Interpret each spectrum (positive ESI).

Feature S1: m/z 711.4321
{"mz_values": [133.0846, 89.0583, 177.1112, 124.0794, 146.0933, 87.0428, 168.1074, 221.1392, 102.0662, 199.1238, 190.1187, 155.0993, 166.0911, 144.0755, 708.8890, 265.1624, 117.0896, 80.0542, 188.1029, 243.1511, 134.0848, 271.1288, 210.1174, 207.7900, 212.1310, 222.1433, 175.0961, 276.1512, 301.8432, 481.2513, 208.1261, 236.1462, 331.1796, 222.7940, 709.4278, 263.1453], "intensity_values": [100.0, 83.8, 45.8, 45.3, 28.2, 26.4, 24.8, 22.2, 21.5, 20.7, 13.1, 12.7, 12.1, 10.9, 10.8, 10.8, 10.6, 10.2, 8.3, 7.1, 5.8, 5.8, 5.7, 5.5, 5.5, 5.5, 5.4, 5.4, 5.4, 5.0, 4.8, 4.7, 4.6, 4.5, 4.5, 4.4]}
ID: Fragments with one fitting formula: 144.0755 C5H10N3O2+, 87.0428 C4H7O2+. No confident formula. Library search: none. Elutes at 4.4 min.

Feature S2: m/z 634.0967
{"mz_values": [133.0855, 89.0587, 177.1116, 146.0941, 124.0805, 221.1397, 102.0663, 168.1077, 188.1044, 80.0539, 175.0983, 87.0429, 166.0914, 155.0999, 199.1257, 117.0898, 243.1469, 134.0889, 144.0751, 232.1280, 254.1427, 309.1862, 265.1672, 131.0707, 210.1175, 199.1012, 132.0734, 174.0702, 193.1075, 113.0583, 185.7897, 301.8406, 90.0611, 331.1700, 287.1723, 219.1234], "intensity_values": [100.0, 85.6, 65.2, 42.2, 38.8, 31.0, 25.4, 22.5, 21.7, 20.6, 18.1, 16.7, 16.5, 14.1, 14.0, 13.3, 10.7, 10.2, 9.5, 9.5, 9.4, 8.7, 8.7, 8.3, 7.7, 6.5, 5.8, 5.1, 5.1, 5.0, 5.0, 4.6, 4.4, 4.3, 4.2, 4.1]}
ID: Fragments with one fitting formula: 89.0587 C4H9O2+, 87.0429 C4H7O2+. Possible markers: 89.0587 (polyethylene glycol unit). No confident formula. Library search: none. Elutes at 4.4 min.

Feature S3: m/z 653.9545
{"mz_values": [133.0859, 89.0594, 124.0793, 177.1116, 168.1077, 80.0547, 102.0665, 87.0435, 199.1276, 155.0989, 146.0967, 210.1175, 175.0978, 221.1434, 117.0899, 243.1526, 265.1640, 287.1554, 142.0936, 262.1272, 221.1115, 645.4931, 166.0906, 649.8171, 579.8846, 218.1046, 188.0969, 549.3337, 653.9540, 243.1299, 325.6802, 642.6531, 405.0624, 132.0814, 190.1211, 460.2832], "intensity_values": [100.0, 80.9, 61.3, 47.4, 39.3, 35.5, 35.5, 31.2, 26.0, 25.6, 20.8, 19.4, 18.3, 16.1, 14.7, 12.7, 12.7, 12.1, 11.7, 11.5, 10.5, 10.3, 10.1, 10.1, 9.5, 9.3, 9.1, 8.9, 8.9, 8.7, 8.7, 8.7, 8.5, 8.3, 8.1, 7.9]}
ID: Fragments with one fitting formula: 146.0967 C10H12N+, 132.0814 C9H10N+, 89.0594 C4H9O2+, 87.0435 C4H7O2+. Possible markers: 89.0594 (polyethylene glycol unit). No confident formula. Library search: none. Elutes at 4.5 min.

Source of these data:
Sample origin: Homo sapiens
Instrument: impact
Study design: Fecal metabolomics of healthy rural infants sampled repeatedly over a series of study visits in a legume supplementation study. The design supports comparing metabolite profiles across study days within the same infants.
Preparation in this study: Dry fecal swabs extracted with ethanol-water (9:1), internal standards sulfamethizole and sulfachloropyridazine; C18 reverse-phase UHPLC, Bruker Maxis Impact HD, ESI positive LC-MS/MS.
Sample metadata: clinical group: healthy; material: feces; extract: ethanol-water (9:1); time: day 2; method: C18 reverse phase, ESI positive, Maxis Impact HD
Study: Malawi Legume Study
